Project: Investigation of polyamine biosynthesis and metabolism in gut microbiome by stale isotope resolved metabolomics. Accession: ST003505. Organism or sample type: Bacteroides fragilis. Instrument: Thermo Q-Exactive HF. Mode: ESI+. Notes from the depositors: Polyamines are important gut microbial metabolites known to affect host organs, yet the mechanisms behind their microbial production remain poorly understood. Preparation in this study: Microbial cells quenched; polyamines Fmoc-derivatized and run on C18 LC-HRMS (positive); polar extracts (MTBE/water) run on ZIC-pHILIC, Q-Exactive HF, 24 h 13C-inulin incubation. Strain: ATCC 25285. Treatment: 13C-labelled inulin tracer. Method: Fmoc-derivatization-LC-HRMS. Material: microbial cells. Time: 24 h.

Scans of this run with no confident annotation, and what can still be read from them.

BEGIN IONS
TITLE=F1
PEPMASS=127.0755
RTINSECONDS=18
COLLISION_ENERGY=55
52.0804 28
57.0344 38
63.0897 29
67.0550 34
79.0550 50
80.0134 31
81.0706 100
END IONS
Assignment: C7H11O2+; most likely C7H10O2 as [M+H]+. No structure assigned. Confidence 0.80. The spectrum may be mixed.
Peak assignments: 81.0706: C6H9+; 79.0550: C6H7+; 67.0550: C5H7+; 57.0344: C3H5O+

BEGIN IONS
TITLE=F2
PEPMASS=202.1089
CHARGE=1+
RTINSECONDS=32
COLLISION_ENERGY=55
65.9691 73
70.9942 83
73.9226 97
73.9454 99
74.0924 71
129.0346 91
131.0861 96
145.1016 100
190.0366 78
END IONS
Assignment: Ion formula C10H12N5+; adduct and structure open. Another ion of the same compound would help confirm this. Much of the strong signal is not assigned to this ion.

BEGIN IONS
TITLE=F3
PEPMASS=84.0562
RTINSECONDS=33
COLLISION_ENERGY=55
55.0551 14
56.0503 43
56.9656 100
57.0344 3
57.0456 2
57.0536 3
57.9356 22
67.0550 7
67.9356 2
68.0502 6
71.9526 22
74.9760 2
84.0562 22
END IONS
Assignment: Fragments with one fitting formula: 67.0550 C5H7+.

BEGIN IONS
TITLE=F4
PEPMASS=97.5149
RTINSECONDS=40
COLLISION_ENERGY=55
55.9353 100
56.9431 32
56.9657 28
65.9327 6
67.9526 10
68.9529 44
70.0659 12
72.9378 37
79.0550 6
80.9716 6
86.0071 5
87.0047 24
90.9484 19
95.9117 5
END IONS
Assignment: No confident match or formula. The spectrum may be mixed.

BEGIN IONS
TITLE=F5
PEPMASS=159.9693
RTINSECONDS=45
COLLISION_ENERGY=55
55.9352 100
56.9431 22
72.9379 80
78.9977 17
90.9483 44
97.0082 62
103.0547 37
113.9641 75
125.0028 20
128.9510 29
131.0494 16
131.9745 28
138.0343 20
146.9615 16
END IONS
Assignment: Mass differences fit CO to 131.9745, CH2O2 to 113.9641.

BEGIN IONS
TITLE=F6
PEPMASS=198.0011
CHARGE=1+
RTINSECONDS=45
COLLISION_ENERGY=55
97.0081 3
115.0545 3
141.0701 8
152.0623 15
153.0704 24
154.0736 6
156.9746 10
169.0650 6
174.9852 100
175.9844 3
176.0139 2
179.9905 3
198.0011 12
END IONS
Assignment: Probably not a sample metabolite as such: calcium adduct ion, CaC5H8N3OS+. Confidence 0.57.

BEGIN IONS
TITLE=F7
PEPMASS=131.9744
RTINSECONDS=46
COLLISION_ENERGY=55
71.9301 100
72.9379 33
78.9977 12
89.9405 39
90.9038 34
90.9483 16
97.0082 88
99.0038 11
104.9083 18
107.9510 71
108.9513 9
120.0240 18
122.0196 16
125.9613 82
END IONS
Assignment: Reads as inorganic or metal-containing ion. This scan alone may not settle the call. Confidence 0.78.

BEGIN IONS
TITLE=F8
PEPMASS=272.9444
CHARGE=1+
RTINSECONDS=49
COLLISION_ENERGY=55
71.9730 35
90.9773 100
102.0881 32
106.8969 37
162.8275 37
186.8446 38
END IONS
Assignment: Reads as inorganic or metal-containing ion. Confidence 0.65.
